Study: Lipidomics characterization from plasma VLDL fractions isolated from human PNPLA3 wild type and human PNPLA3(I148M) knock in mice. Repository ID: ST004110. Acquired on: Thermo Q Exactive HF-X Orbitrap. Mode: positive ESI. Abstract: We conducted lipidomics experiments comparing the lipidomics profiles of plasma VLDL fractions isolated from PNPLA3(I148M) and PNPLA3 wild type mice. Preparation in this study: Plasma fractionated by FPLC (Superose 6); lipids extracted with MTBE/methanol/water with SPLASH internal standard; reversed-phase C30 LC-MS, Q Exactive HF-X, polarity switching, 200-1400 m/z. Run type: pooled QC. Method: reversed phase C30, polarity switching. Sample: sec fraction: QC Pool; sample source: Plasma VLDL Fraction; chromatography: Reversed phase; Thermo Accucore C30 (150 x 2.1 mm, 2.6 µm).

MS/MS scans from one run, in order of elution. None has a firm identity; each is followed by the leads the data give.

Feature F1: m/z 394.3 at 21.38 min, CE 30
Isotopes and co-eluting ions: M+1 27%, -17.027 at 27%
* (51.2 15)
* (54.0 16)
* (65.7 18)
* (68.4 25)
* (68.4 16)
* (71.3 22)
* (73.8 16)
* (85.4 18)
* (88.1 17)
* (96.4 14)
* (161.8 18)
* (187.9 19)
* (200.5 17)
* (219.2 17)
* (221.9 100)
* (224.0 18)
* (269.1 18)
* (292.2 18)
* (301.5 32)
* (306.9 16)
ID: The ion is C21H48NO5+. A better scan would help confirm this.

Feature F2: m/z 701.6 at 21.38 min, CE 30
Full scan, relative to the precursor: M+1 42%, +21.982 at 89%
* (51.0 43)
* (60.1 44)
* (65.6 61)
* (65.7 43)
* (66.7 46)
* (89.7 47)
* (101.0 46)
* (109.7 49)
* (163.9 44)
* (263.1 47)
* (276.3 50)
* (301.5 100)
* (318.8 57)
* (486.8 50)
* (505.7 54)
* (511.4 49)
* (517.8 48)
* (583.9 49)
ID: Best ion formula, uncertain: C42H82N2NaO4+. Another ion of the same compound would help confirm this.

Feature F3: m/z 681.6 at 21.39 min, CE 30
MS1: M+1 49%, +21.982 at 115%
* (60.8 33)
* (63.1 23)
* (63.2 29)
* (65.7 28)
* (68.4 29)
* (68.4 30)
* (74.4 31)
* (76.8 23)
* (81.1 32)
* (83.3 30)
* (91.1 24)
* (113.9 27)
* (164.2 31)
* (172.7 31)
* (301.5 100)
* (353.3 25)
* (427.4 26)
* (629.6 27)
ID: The ion is C42H85N2O4+. A better scan would help confirm this.

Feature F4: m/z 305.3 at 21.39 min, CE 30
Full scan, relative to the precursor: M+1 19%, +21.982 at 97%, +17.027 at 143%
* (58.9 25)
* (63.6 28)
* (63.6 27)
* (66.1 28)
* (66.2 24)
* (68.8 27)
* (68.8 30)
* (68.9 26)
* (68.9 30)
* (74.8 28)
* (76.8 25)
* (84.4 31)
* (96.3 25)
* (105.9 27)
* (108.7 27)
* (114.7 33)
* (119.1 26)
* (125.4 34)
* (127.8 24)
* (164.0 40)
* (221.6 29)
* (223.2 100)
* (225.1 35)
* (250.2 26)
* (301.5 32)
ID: Best ion formula, uncertain: C17H37O4+. Another ion of the same compound would help confirm this.

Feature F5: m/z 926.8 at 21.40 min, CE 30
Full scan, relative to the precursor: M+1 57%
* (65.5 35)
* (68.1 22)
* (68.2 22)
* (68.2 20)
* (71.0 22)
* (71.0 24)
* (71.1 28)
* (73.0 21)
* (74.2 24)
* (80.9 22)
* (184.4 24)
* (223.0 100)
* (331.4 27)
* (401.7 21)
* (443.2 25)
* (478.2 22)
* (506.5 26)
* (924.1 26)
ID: The ion is C57H109NNaO6+. Another ion of the same compound would help confirm this.

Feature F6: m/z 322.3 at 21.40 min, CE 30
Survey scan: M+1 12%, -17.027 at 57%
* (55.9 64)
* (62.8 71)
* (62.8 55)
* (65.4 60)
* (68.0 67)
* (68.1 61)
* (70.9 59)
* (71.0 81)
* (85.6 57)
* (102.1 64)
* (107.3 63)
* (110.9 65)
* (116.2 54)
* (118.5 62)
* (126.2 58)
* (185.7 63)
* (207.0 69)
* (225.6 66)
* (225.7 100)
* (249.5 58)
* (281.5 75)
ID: Best ion formula, uncertain: C17H40NO4+. A better scan would help confirm this.

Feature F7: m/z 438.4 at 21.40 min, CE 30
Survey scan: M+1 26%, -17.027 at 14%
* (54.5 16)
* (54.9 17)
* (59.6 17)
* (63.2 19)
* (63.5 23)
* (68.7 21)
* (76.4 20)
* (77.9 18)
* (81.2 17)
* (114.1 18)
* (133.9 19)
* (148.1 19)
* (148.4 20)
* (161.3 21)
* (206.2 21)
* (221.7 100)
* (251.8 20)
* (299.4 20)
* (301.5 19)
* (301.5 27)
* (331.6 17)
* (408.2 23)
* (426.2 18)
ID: The ion is C23H52NO6+. A better scan would help confirm this.

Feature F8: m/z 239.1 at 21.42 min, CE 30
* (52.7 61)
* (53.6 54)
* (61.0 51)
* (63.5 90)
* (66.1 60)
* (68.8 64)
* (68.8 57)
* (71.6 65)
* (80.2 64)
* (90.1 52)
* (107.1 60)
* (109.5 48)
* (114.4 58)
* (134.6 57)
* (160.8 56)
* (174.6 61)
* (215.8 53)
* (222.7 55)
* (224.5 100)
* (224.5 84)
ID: The ion is C10H23O6+. A better scan would help confirm this. The spectrum may be mixed.
